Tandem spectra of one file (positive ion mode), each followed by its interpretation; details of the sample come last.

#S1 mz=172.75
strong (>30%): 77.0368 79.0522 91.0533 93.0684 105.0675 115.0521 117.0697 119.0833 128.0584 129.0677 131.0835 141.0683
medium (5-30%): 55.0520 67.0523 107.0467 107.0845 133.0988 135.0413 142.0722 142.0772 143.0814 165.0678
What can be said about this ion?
No annotation. It comes off at 22.1 min.

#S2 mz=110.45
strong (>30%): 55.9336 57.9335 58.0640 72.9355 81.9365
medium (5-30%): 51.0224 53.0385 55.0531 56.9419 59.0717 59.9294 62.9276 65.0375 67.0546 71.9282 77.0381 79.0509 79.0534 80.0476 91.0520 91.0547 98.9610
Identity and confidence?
Not annotated. It comes off at 22.1 min.

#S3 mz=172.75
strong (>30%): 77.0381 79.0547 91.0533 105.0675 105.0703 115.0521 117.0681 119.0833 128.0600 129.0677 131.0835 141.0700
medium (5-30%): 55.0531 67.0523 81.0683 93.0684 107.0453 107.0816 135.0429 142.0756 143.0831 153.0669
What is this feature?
Unknown. It comes off at 22.1 min.

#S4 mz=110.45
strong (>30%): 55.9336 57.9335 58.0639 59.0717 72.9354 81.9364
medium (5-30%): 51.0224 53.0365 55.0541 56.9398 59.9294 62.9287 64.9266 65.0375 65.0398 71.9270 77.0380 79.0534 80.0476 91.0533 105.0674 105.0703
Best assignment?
Unassigned. It comes off at 22.1 min.

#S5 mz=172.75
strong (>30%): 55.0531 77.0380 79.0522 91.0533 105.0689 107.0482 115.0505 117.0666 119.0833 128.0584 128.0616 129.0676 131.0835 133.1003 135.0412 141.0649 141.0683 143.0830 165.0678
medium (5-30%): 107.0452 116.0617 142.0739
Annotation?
No confident match or formula. It comes off at 22.1 min.

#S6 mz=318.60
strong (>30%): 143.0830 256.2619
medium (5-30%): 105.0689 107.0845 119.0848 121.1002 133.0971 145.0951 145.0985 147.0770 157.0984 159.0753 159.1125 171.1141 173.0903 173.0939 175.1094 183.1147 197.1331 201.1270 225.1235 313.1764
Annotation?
No confident match or formula. It comes off at 22.1 min.

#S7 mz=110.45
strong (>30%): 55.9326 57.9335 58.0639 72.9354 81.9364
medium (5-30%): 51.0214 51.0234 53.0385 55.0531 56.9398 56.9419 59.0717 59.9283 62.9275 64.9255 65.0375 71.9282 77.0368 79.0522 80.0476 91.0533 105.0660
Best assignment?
Unknown. It comes off at 22.1 min.

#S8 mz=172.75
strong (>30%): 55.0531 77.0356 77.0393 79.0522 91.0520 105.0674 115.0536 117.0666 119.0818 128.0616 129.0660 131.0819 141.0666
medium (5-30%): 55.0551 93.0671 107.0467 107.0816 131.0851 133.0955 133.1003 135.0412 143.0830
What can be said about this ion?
Unknown. It comes off at 22.1 min.

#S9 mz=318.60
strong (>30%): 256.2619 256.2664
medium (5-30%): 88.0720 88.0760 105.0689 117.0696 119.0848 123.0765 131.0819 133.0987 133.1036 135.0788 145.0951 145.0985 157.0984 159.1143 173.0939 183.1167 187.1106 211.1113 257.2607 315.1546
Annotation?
Fragments with one fitting formula: 117.0696 C9H9+, 88.0760 C4H10NO+. It comes off at 22.1 min.

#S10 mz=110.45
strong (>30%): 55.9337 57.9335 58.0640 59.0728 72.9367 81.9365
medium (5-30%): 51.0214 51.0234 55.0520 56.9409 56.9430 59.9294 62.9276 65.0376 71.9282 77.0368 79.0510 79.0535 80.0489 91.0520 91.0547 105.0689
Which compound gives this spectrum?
No annotation. It comes off at 22.2 min.

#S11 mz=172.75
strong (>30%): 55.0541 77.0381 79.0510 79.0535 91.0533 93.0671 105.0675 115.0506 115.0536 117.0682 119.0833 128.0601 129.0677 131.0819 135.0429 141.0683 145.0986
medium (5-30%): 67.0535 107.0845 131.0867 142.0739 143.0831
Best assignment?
Unassigned. It comes off at 22.2 min.

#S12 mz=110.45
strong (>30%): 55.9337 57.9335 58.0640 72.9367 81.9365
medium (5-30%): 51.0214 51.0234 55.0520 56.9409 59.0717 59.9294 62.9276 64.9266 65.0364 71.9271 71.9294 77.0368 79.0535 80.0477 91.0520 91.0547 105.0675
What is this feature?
Not annotated. It comes off at 22.2 min.

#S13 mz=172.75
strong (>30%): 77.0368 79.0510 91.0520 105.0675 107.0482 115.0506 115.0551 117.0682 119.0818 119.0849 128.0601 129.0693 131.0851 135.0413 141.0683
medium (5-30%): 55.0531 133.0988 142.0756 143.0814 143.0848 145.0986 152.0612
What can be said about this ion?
No annotation. It comes off at 22.2 min.

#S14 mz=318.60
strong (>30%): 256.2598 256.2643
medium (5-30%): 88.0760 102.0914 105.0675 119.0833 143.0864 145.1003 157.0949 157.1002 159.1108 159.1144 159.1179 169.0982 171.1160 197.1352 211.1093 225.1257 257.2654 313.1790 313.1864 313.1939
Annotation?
Fragments with one fitting formula: 102.0914 C5H12NO+, 88.0760 C4H10NO+. It comes off at 22.2 min.

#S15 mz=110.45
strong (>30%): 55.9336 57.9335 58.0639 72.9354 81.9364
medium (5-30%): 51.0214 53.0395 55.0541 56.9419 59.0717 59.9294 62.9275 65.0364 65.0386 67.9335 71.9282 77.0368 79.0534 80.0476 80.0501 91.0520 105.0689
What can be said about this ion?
No confident match or formula. It comes off at 22.2 min.

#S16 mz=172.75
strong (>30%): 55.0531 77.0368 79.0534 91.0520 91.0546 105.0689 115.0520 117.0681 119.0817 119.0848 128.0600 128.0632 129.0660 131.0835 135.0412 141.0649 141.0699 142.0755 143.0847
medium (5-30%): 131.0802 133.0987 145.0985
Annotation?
No confident match or formula. It comes off at 22.2 min.

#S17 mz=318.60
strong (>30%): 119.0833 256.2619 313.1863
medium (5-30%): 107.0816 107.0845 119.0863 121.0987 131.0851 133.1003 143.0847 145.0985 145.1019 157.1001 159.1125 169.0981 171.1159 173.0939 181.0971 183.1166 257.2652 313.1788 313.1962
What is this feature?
Fragments with one fitting formula: 107.0816 C3H11N2O2+. It comes off at 22.2 min.

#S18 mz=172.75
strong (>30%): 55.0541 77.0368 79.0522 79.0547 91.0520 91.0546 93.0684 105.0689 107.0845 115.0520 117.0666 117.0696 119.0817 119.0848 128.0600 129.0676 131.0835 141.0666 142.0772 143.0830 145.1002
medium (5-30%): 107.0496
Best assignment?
Not annotated. It comes off at 22.2 min.

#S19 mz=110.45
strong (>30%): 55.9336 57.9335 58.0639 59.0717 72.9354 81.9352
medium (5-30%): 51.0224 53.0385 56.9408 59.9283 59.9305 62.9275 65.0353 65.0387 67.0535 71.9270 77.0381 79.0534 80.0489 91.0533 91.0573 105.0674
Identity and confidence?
Not annotated. It comes off at 22.2 min.

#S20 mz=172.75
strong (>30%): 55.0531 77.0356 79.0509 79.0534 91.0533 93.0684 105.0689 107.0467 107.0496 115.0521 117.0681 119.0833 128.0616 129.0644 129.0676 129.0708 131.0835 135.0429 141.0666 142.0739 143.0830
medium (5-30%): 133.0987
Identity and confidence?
Unassigned. It comes off at 22.2 min.

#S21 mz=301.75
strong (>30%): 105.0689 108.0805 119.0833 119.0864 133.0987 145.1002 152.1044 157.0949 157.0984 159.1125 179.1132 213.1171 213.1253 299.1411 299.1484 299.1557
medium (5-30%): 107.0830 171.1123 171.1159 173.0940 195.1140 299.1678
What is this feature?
Unassigned. It comes off at 22.2 min.

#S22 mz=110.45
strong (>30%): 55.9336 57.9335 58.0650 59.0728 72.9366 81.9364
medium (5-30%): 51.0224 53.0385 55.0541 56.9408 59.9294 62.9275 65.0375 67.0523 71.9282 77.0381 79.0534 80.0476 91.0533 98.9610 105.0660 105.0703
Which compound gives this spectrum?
No confident match or formula. It comes off at 22.2 min.

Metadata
Source given for the study: Water
Material: drinking water passive sampler extract
Method: in-house method, reversed-phase LC-HRMS
